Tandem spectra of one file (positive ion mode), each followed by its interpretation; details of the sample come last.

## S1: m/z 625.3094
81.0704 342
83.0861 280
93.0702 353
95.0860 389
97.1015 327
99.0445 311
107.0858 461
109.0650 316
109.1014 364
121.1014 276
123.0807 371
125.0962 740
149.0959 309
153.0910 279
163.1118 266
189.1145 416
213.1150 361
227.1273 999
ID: Fragments with one fitting formula: 163.1118 C11H15O+, 149.0959 C10H13O+, 109.1014 C8H13+, 109.0650 C7H9O+, 107.0858 C8H11+, 99.0445 C5H7O2+, 97.1015 C7H13+, 95.0860 C7H11+, 93.0702 C7H9+, 83.0861 C6H11+, 81.0704 C6H9+. No formula scored well. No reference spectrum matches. Retention time: 284 s.

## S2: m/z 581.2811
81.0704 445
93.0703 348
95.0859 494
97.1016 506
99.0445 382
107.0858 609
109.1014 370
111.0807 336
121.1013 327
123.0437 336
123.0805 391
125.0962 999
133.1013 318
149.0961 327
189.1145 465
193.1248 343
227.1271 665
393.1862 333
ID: Fragments with one fitting formula: 149.0961 C10H13O+, 133.1013 C10H13+, 111.0807 C7H11O+, 109.1014 C8H13+, 107.0858 C8H11+, 99.0445 C5H7O2+, 97.1016 C7H13+, 95.0859 C7H11+, 93.0703 C7H9+, 81.0704 C6H9+. No formula scored well. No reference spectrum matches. Retention time: 293 s.

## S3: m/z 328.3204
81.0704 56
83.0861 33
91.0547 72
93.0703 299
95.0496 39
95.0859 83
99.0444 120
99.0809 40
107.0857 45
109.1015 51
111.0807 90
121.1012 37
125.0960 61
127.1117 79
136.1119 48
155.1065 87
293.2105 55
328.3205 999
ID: Ion formula probably C20H42NO2+. This scan alone may not settle the call. Confidence 0.89. Retention time: 276 s.
Assigned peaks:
- m/z 328.3205 C20H42NO2+ (precursor)
- m/z 155.1065 C9H15O2+ loss of C11H27N
- m/z 136.1119 C9H14N+ loss of C11H28O2
- m/z 127.1117 C8H15O+
- m/z 111.0807 C7H11O+
- m/z 109.1015 C8H13+
- m/z 107.0857 C8H11+
- m/z 99.0809 C6H11O+
- m/z 99.0444 C5H7O2+
- m/z 95.0859 C7H11+
- m/z 95.0496 C6H7O+
- m/z 93.0703 C7H9+
- m/z 91.0547 C7H7+
- m/z 83.0861 C6H11+
- m/z 81.0704 C6H9+

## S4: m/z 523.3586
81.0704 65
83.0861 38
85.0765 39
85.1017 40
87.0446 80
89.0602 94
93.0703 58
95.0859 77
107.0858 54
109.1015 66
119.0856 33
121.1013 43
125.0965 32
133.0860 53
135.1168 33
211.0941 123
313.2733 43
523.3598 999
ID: Ion formula probably C28H52NaO7+. Retention time: 350 s.
Assigned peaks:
- m/z 523.3598 C28H52NaO7+ (precursor)
- m/z 313.2733 C19H37O3+
- m/z 211.0941 C9H16NaO4+
- m/z 135.1168 C10H15+
- m/z 119.0856 C9H11+
- m/z 109.1015 C8H13+
- m/z 107.0858 C8H11+
- m/z 95.0859 C7H11+
- m/z 93.0703 C7H9+
- m/z 87.0446 C4H7O2+
- m/z 85.1017 C6H13+
- m/z 83.0861 C6H11+
- m/z 81.0704 C6H9+

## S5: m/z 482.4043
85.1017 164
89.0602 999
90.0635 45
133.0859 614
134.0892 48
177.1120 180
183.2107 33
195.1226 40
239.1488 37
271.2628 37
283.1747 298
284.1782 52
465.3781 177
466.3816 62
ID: Likely formula C25H52O7 ([M+NH4]+, ion C25H56NO7+). Class: Organooxygen compounds. Confidence 0.86. Retention time: 339 s.
Structure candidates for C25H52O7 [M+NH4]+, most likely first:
- CCCCCCCCCCCCCOCCOCCOCCOCCOCCOCCO, p=0.27
- CCCCCCCCCCCC(C)OCCOCCOCCOCCOCCOCCO (in silico), p=0.08
- not listed, p=0.65
Assigned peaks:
- m/z 465.3781 C25H53O7+ loss of NH3
- m/z 283.1747 C12H27O7+ loss of C13H29N
- m/z 195.1226 C8H19O5+
- m/z 85.1017 C6H13+

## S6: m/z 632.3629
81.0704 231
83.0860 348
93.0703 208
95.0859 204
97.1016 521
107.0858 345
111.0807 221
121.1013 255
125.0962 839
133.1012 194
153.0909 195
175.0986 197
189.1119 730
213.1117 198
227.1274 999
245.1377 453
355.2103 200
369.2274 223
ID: Ion formula probably C29H55NNaO12+. Another ion of the same compound would help confirm this. Confidence 0.51. Retention time: 289 s.
Assigned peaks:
- m/z 369.2274 C20H33O6+
- m/z 245.1377 C12H21O5+
- m/z 227.1274 C12H19O4+
- m/z 213.1117 C11H17O4+
- m/z 189.1119 C9H17O4+
- m/z 175.0986 C11H13NO+•
- m/z 153.0909 C9H13O2+
- m/z 133.1012 C10H13+
- m/z 111.0807 C7H11O+
- m/z 107.0858 C8H11+
- m/z 97.1016 C7H13+
- m/z 95.0859 C7H11+
- m/z 93.0703 C7H9+
- m/z 83.0860 C6H11+
- m/z 81.0704 C6H9+

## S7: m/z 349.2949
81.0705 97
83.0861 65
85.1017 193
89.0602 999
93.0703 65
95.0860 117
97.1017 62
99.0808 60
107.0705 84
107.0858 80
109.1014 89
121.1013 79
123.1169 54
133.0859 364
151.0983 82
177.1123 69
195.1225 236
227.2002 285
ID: Tentatively 2-[2-[2-(2-undecoxyethoxy)ethoxy]ethoxy]ethanol, CCCCCCCCCCCOCCOCCOCCOCCO or a related isomer (C19H40O5, [M+H]+). Class: Organooxygen compounds. Confidence 0.52. Retention time: 326 s.
Structure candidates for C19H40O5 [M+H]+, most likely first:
- 2-[2-[2-(2-undecoxyethoxy)ethoxy]ethoxy]ethanol, CCCCCCCCCCCOCCOCCOCCOCCO, p=0.52
- 2-[2-[2-[2-(3-methyldecoxy)ethoxy]ethoxy]ethoxy]ethanol, CCCCCCCC(C)CCOCCOCCOCCOCCO, p=0.05
- not listed, p=0.43
Assigned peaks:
- m/z 195.1225 C8H19O5+ loss of C11H22
- m/z 123.1169 C9H15+
- m/z 109.1014 C8H13+
- m/z 107.0858 C8H11+
- m/z 107.0705 C4H11O3+
- m/z 99.0808 C6H11O+
- m/z 97.1017 C7H13+
- m/z 95.0860 C7H11+
- m/z 93.0703 C7H9+
- m/z 85.1017 C6H13+
- m/z 83.0861 C6H11+
- m/z 81.0705 C6H9+

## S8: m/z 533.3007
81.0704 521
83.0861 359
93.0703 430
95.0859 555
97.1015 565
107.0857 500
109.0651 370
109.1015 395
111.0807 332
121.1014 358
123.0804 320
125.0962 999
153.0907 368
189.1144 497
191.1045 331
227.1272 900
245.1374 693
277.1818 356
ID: Formula candidates: C32H41N2O5+ (score 0.52, explains 92%). The first would be C32H40N2O5 as [M+H]+. Under C32H41N2O5+: assigned ions: 245.1374 C12H21O5+, 227.1272 C12H19O4+, 153.0907 C9H13O2+, 111.0807 C7H11O+, 109.1015 C8H13+, 109.0651 C7H9O+, 107.0857 C8H11+, 97.1015 C7H13+, 95.0859 C7H11+, 93.0703 C7H9+, 83.0861 C6H11+, 81.0704 C6H9+. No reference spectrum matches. Retention time: 286 s.

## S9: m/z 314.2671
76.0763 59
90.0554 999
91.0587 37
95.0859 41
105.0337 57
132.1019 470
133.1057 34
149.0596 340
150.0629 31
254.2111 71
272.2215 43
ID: Tentatively 2-(pentadecanoylamino)propanoic acid, CCCCCCCCCCCCCCC(=O)NC(C)C(=O)O or a related isomer (C18H35NO3, [M+H]+). Class: Carboxylic acids and derivatives. Confidence 0.61. Retention time: 337 s.
Assigned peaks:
- m/z 272.2215 C15H30NO3+ loss of C3H6
- m/z 254.2111 C15H28NO2+ loss of C3H8O
- m/z 132.1019 C6H14NO2+ loss of C12H22O
- m/z 105.0337 C7H5O+
- m/z 95.0859 C7H11+
- m/z 90.0554 C3H8NO2+
- m/z 76.0763 C3H10NO+

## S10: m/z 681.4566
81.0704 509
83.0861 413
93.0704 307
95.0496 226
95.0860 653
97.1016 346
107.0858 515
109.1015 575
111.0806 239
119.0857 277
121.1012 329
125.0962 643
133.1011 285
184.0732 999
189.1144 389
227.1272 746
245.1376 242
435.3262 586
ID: Fragments with one fitting formula: 133.1011 C10H13+, 119.0857 C9H11+, 111.0806 C7H11O+, 109.1015 C8H13+, 107.0858 C8H11+, 97.1016 C7H13+, 95.0860 C7H11+, 95.0496 C6H7O+, 93.0704 C7H9+, 83.0861 C6H11+, 81.0704 C6H9+. No formula scored well. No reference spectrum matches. Retention time: 336 s.

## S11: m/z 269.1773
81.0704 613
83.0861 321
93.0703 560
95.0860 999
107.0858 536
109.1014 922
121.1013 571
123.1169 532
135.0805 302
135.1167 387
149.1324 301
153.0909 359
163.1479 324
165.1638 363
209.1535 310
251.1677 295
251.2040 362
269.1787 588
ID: Mass differences fit H2O to 251.1677. Fragments with one fitting formula: 165.1638 C12H21+, 163.1479 C12H19+, 149.1324 C11H17+, 135.1167 C10H15+, 123.1169 C9H15+, 109.1014 C8H13+, 107.0858 C8H11+, 95.0860 C7H11+, 93.0703 C7H9+, 83.0861 C6H11+, 81.0704 C6H9+. No formula scored well. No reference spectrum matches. Retention time: 281 s.

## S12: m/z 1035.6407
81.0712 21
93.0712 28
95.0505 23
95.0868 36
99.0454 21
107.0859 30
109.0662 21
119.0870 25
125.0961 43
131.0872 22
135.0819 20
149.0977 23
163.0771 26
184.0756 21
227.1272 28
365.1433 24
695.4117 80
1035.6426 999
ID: Fragments with one fitting formula: 107.0859 C8H11+. No formula scored well. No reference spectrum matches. Retention time: 322 s.

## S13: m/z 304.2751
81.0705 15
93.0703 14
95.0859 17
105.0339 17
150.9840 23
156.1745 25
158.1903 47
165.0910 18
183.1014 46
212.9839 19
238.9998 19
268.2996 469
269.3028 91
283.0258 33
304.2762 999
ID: Mass differences fit HCl to 268.2996. Fragments with one fitting formula: 158.1903 C10H24N+, 156.1745 C10H22N+. No formula scored well. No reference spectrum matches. Retention time: 303 s.

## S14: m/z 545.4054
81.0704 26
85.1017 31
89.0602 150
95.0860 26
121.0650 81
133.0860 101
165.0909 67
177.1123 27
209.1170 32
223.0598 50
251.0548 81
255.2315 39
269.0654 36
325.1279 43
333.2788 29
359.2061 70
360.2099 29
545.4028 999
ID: Formula candidates: C30H57O8+ (score 0.84, explains 83%). The first would be C30H56O8 as [M+H]+. Under C30H57O8+: fragment formulas: 359.2061 C18H31O7+, 255.2315 C16H31O2+, 223.0598 C11H11O5+, 209.1170 C12H17O3+, 165.0909 C10H13O2+, 121.0650 C8H9O+, 95.0860 C7H11+, 85.1017 C6H13+, 81.0704 C6H9+. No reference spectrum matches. Retention time: 343 s.

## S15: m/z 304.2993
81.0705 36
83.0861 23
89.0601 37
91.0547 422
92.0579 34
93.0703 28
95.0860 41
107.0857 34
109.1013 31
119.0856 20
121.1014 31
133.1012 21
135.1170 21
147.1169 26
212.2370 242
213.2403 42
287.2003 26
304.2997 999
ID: Tentatively Benzododecinium, CCCCCCCCCCCC[N+](C)(C)Cc1ccccc1 or a related isomer (C21H38N, [M]+). Class: Benzene and substituted derivatives. Confidence 0.68. Retention time: 322 s.
Structure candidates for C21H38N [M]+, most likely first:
- Benzododecinium, CCCCCCCCCCCC[N+](C)(C)Cc1ccccc1, p=0.68
- not listed, p=0.32
Assigned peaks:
- m/z 304.2997 C21H38N+ (precursor)
- m/z 212.2370 C14H30N+ loss of C7H8
- m/z 147.1169 C11H15+ loss of C10H23N
- m/z 135.1170 C10H15+ loss of C11H23N
- m/z 133.1012 C10H13+ loss of C11H25N
- m/z 119.0856 C9H11+ loss of C12H27N
- m/z 109.1013 C8H13+ loss of C13H25N
- m/z 107.0857 C8H11+ loss of C13H27N
- m/z 95.0860 C7H11+
- m/z 93.0703 C7H9+
- m/z 91.0547 C7H7+
- m/z 83.0861 C6H11+
- m/z 81.0705 C6H9+

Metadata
Source given for the study: drinking fountain
MS platform: Q Exactive
Preparation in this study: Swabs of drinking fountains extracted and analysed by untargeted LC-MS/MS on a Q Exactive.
Setting: public drinking fountain
Material: drinking fountain swab
Title: Wide MS Course Human Habitat Group 5
MassIVE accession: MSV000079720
